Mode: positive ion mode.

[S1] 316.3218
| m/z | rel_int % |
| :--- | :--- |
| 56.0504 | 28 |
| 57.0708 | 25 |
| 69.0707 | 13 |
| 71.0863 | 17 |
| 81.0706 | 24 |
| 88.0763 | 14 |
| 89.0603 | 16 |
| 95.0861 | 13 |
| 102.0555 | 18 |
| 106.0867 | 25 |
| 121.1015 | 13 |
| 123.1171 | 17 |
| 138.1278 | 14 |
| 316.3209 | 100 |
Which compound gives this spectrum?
By mass alone: 106.0867 C4H12NO2+, 102.0555 C4H8NO2+, 95.0861 C7H11+, 89.0603 C4H9O2+, 88.0763 C4H10NO+, 81.0706 C6H9+, 71.0863 C5H11+, 69.0707 C5H9+. Often a marker: 89.0603 (polyethylene glycol unit); isomers are possible. Retention time: 1010 s.

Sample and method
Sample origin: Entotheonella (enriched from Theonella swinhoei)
Instrument: Q Exactive
Data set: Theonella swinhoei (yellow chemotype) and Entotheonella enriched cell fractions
